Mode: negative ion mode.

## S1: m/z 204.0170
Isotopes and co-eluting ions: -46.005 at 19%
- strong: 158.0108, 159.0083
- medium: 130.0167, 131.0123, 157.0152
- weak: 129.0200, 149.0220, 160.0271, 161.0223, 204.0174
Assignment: Mass differences fit CH2O2 to 158.0108, C2H2O3 to 130.0167. Elutes at 17.8 min. Energy setting: 30.

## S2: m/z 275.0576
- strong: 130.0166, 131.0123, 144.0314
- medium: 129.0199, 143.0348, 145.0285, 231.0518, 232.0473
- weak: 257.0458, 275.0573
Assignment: Reads as nickel adduct ion (NiC12H15N3O-). Elutes at 17.8 min. Energy setting: 30.

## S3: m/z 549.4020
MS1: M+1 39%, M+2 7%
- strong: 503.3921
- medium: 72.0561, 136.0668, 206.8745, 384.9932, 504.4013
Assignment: Mass differences fit CH2O2 to 503.3921. Elutes at 17.9 min. Energy setting: 30.

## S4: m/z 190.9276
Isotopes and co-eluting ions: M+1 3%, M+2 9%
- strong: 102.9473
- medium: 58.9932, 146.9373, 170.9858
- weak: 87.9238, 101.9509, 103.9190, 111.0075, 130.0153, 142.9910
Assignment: Reads as inorganic or metal-containing ion. Elutes at 17.9 min. Energy setting: 30.

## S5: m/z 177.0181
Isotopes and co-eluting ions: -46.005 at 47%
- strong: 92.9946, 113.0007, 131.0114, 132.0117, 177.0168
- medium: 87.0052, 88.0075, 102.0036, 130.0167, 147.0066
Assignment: Mass differences fit CH2O to 147.0066, CH2O2 to 131.0114, CH2O2 + H2O to 113.0007. Elutes at 17.9 min. Energy setting: 30.

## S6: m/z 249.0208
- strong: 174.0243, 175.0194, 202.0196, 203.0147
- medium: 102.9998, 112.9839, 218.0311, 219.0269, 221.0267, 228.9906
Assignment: Mass differences fit CH2O2 to 203.0147, C2H2O3 to 175.0194. Elutes at 17.9 min. Energy setting: 30.

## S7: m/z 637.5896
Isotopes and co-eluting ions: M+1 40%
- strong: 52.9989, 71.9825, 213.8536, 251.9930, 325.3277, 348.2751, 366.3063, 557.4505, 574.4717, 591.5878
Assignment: Best ion formula, uncertain: C39H77N2O4-. A better scan would help confirm this. Some main peaks are unassigned, so the spectrum may be mixed. Elutes at 17.9 min. Energy setting: 30.

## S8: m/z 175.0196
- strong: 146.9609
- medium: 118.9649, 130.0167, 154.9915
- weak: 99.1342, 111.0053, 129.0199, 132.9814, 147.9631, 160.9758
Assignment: Reads as inorganic or metal-containing ion. Elutes at 17.9 min. Energy setting: 30.

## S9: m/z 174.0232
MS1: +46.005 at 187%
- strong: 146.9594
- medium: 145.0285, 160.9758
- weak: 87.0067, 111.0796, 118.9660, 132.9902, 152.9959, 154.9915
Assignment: Reads as inorganic or metal-containing ion. Elutes at 17.9 min. Energy setting: 30.

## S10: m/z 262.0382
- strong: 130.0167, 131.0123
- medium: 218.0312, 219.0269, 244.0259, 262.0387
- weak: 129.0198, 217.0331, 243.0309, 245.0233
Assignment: Reads as metal adduct ion. Elutes at 17.9 min. Energy setting: 30.

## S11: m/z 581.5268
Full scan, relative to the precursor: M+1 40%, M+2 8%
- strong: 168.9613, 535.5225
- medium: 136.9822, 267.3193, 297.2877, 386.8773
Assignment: Reads as inorganic or metal-containing ion. Elutes at 17.9 min. Energy setting: 30.

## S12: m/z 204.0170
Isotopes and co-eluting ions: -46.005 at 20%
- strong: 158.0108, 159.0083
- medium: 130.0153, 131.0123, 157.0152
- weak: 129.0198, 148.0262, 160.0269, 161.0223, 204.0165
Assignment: Mass differences fit CH2O2 to 158.0108, C2H2O3 to 130.0153. Elutes at 18.0 min. Energy setting: 30.

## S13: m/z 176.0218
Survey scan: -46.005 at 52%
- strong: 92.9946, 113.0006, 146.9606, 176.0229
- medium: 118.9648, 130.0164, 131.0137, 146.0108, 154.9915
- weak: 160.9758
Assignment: Mass differences fit CH2O to 146.0108, CH2O2 to 130.0164. Elutes at 18.0 min. Energy setting: 30.

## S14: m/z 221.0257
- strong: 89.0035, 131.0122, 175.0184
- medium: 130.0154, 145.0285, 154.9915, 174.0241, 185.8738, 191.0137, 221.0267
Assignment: Mass differences fit CH2O to 191.0137, CH2O2 to 175.0184. Elutes at 18.0 min. Energy setting: 30.

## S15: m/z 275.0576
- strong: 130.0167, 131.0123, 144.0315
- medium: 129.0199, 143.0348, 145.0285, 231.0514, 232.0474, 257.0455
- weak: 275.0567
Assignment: Reads as nickel adduct ion (NiC12H15N3O-). Elutes at 18.0 min. Energy setting: 30.

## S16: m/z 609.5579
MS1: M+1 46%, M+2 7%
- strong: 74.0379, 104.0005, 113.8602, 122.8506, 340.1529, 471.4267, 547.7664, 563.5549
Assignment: Best ion formula, uncertain: C37H73N2O4-. Elutes at 18.0 min. Energy setting: 30.

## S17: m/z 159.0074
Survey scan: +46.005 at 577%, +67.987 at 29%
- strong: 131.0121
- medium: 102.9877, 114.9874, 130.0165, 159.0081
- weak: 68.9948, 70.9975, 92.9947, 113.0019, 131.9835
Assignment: Ion C9H3O3-, likely [M-H]- of C9H4O3; structure open. Elutes at 18.1 min. Energy setting: 30.

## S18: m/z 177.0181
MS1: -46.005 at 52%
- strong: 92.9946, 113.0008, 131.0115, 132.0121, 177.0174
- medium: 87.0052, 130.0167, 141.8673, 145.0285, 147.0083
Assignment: Mass differences fit CH2O2 to 131.0115, CH2O2 + H2O to 113.0008. Elutes at 18.1 min. Energy setting: 30.

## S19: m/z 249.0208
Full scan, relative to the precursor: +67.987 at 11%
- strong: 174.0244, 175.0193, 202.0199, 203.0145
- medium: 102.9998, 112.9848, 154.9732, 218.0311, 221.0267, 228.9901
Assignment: Mass differences fit CH2O2 to 203.0145, C2H2O3 to 175.0193. Elutes at 18.1 min. Energy setting: 30.

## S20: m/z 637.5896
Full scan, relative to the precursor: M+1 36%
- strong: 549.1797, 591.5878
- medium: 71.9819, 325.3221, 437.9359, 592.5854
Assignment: Ion C39H77N2O4-, likely [M+HCOO]- of C38H76N2O2; structure open. Elutes at 18.1 min. Energy setting: 30.

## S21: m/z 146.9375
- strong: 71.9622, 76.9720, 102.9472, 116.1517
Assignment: Reads as inorganic or metal-containing ion. Elutes at 18.1 min. Energy setting: 30.

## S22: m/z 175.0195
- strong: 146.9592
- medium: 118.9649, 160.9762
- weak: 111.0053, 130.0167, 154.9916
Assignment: Reads as inorganic or metal-containing ion. Elutes at 18.1 min. Energy setting: 30.

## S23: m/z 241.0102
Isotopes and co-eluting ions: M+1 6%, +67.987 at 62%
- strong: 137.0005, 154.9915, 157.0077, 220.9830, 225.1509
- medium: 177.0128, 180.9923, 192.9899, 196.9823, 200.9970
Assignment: Best ion formula, uncertain: C6H4F7O2-. Elutes at 18.1 min. Energy setting: 30.

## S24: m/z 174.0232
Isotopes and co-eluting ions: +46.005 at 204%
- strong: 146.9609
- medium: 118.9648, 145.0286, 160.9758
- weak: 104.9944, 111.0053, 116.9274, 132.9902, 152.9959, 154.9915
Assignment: Reads as inorganic or metal-containing ion. Elutes at 18.1 min. Energy setting: 30.

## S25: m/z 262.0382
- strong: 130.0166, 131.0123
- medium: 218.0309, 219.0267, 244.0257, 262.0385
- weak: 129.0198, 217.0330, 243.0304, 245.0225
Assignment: Reads as metal adduct ion. Elutes at 18.1 min. Energy setting: 30.

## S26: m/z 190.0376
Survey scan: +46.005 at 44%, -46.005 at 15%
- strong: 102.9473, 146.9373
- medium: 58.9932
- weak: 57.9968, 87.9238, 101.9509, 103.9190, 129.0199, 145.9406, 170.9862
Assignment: Reads as inorganic or metal-containing ion. Elutes at 18.2 min. Energy setting: 30.

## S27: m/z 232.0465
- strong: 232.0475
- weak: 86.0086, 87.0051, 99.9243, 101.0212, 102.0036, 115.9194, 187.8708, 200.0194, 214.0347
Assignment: Mass differences fit H2O to 214.0347, CH4O to 200.0194. Elutes at 18.2 min. Energy setting: 30.

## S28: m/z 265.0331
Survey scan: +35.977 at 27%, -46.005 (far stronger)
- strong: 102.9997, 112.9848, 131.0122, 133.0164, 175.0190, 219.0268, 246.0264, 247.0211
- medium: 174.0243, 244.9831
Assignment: Mass differences fit H2O to 247.0211, CH2O2 to 219.0268. Elutes at 18.2 min. Energy setting: 30.

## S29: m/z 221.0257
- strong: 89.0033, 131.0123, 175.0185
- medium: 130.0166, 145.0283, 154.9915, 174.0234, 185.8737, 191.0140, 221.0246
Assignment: Candidate ion formulas, none certain: C11H6FO4- (51% of fragment height). Mass differences fit CH2O to 191.0140, CH2O2 to 175.0185. Elutes at 18.2 min. Energy setting: 30.

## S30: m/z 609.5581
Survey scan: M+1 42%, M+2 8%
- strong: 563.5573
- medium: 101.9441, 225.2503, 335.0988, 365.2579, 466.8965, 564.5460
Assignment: The ion is C37H73N2O4-. A better scan would help confirm this. Elutes at 18.2 min. Energy setting: 30.

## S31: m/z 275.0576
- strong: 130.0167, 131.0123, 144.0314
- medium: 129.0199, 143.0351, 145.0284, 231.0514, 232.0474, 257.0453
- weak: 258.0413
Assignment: Reads as nickel adduct ion (NiC12H15N3O-). Elutes at 18.2 min. Energy setting: 30.

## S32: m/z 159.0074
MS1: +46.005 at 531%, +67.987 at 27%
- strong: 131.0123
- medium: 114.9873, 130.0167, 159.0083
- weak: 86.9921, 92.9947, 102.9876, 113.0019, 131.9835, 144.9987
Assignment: Ion C9H3O3-, likely [M-H]- of C9H4O3; structure open. Elutes at 18.2 min. Energy setting: 30.

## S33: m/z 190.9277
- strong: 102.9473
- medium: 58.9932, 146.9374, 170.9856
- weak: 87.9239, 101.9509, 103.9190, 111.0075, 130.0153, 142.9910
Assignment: Reads as inorganic or metal-containing ion. Elutes at 18.2 min. Energy setting: 30.

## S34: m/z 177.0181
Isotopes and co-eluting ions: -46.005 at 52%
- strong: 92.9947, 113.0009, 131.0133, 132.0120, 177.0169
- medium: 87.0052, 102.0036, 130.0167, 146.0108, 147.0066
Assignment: Mass differences fit CH2O to 147.0066, CH2O2 + H2O to 113.0009. Elutes at 18.2 min. Energy setting: 30.

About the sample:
Organism or sample type: Homo sapiens
Acquired on: Agilent 6545 QTOF
Preparation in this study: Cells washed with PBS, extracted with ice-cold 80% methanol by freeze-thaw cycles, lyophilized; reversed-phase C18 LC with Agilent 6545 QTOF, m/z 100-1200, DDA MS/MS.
Sample metadata: material: breast cancer cells; extract: 80% methanol; genotype: KDM2B knockdown (shKDM2B); strain: MDA-MB-231; chromatography: Reversed phase; Agilent InfityLab Poroshell 120 SB-C18 (100 x 2.1mm, 2.7um)
Project: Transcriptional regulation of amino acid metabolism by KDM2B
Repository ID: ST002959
